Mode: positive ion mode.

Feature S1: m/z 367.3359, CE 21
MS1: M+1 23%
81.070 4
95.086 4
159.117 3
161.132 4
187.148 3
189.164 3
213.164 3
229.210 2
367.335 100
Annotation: Likely 22R-hydroxycholesterol (LMST01010086), CC(C)CCC(O)C(C)C1CCC2C3CC=C4CC(O)CCC4(C)C3CCC12C (C27H46O2, [M+H-2H2O]+). Class: Steroids and steroid derivatives. Estimated probability 0.71. Retention 294 s.
Possible structures for C27H46O2 [M+H-2H2O]+ (probability): 22R-hydroxycholesterol (LMST01010086), CC(C)CCC(O)C(C)C1CCC2C3CC=C4CC(O)CCC4(C)C3CCC12C 71%; 25-Hydroxycholesterol, CC(CCCC(C)(C)O)C1CCC2C3CC=C4CC(O)CCC4(C)C3CCC12C 7%; 7alpha-Hydroxycholesterol, CC(C)CCCC(C)C1CCC2C3C(O)C=C4CC(O)CCC4(C)C3CCC12C 4%; something else 18%

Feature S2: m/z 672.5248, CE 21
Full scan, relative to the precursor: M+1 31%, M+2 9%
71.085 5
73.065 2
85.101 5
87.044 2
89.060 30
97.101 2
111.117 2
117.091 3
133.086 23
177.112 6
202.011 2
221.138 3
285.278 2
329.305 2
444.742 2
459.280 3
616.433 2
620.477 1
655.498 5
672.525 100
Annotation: C34H74NO11+; most likely C34H70O11 as [M+NH4]+. No structure assigned. Estimated probability 0.88. Retention 294 s.
Possible structures for C34H70O11 [M+NH4]+ (probability): CCCCCCCCCCCCCCOCCOCCOCCOCCOCCOCCOCCOCCOCCOCCO 28%; CCCCCCCCCCCCC(C)OCCOCCOCCOCCOCCOCCOCCOCCOCCOCCO (in silico) 5%; something else 67%

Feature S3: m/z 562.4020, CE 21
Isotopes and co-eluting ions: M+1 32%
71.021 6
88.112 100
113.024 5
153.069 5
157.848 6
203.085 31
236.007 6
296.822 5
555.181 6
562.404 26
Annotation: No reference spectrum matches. No confident formula. Retention 295 s.

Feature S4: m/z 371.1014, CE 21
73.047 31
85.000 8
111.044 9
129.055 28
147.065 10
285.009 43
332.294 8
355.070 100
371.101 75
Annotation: Reads as siloxane background ion. Estimated probability 0.95. The spectrum may be mixed. Retention 295 s.

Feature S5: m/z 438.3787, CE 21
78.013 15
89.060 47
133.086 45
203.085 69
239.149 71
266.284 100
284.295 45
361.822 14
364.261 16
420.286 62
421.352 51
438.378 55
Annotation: Ion formula C23H52NO6+; adduct and structure open. A better scan would help confirm this. The spectrum may be mixed. Retention 296 s.

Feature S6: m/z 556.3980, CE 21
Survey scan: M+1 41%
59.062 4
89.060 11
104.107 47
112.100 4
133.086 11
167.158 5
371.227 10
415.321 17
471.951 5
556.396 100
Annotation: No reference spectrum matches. No confident formula. Retention 296 s.

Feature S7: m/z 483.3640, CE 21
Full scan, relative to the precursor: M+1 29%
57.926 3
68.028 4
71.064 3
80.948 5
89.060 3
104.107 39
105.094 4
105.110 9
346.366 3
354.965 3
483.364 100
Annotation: A weak lead: LPC O-16:0, C24H52NO6P, [M+H]+. The selected precursor is its M+1 isotope peak. Estimated probability 0.64. Retention 296 s.

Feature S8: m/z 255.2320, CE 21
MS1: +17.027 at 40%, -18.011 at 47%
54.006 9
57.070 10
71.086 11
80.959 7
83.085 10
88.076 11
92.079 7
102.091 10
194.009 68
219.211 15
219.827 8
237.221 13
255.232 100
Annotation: Best ion formula, uncertain: C16H31O2+. This spectrum alone may not be enough to confirm it. Retention 296 s.

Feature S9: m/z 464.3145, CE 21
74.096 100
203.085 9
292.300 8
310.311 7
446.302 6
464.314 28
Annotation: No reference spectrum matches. Tentative formulas, best first: C23H47NO6P+, score 0.80. Top candidate: [M+H]+ of C23H46NO6P. The spectrum may be mixed. Retention 297 s.

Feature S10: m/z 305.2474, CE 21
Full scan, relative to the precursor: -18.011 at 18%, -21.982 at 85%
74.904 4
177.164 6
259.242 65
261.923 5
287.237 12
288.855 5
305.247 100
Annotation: C20H33O2+; most likely C20H32O2 as [M+H]+. No structure assigned. Estimated probability 0.76. Retention 297 s.
Possible structures for C20H32O2 [M+H]+ (probability): 8-Abietenic acid, CC(C)C1CCC2=C(CCC3C(C)(C(=O)O)CCCC23C)C1 20%; 8(14)-Abietenic acid, CC(C)C1C=C2CCC3C(C)(C(=O)O)CCCC3(C)C2CC1 5%; CCC1(C)C=C2CCC3C(C)(C(=O)O)CCCC3(C)C2CC1 4%; something else 71%

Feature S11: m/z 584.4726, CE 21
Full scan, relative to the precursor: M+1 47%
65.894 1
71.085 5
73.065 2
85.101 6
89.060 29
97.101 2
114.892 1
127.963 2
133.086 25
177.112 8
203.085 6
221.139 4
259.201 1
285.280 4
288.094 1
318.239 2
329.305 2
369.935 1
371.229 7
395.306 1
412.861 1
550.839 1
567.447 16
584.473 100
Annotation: Tentatively CCCCCCCCCCCCCCOCCOCCOCCOCCOCCOCCOCCOCCO or a related isomer (C30H62O9, [M+NH4]+). Class: Organooxygen compounds. Estimated probability 0.69. Retention 299 s.
Possible structures for C30H62O9 [M+NH4]+ (probability): CCCCCCCCCCCCCCOCCOCCOCCOCCOCCOCCOCCOCCO 69%; something else 31%

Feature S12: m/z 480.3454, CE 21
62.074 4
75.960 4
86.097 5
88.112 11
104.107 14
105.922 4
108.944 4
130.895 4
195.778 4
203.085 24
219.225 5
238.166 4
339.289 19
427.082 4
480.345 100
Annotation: Best ion formula, uncertain: C24H51NO6P+. A better scan would help confirm this. The spectrum may be mixed. Retention 299 s.

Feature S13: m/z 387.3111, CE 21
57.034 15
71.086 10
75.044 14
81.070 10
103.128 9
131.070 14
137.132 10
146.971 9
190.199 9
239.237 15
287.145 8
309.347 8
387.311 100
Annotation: C22H43O5+; most likely C22H42O5 as [M+H]+. No structure assigned. A better scan would help confirm this. Estimated probability 0.79. Retention 300 s.

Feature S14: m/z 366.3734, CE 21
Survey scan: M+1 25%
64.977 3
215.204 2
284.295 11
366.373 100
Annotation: Best ion formula, uncertain: C24H48NO+. Estimated probability 0.61. Retention 300 s.
Possible structures for C24H47NO [M+H]+ (probability): N-cyclohexyloctadecanamide, CCCCCCCCCCCCCCCCCC(=O)NC1CCCCC1 10%; something else 90%

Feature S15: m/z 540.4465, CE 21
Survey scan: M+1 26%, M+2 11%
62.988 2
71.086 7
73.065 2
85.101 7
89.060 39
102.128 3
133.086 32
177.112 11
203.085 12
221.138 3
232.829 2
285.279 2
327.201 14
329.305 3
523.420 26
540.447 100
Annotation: Tentatively CCCCCCCCCCCCCCOCCOCCOCCOCCOCCOCCOCCO or a related isomer (C28H58O8, [M+NH4]+). Estimated probability 0.51. Retention 301 s.
Possible structures for C28H58O8 [M+NH4]+ (probability): CCCCCCCCCCCCCCOCCOCCOCCOCCOCCOCCOCCO 35%; something else 65%

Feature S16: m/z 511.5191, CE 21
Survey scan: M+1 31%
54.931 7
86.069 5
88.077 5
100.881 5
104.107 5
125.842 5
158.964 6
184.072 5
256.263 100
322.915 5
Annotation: Best ion formula, uncertain: C32H67N2O2+. A better scan would help confirm this. Estimated probability 0.78. Retention 301 s.

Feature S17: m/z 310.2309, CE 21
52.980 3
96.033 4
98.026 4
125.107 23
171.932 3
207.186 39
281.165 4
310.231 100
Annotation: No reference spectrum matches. Tentative formulas, best first: C17H32N3S+, score 0.11. Retention 303 s.

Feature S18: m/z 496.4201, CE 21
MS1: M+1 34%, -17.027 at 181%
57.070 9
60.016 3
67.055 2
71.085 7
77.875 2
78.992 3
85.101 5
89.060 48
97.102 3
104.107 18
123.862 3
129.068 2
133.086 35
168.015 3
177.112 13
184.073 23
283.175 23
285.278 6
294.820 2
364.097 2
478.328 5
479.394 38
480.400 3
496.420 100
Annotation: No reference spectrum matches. No confident formula. Mass differences fit NH3 to 479.394. Retention 304 s.

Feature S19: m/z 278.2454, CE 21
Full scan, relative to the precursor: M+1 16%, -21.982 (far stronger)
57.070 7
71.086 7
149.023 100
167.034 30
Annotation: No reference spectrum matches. Tentative formulas, best first: C16H33NNaO+, score 0.18. Retention 304 s.

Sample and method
Organism or sample type: Homo sapiens; human cytomegalovirus
Mass spectrometer: Thermo Orbitrap Exploris 240
Sample: time: 72 hours post infection; method: positive mode, reversed phase C18; strain: primary human foreskin fibroblasts (HFF); treatment: HCMV infection with vehicle (water); material: cultured primary fibroblast cells; dna synthesis inhibtor: H20 Time
Data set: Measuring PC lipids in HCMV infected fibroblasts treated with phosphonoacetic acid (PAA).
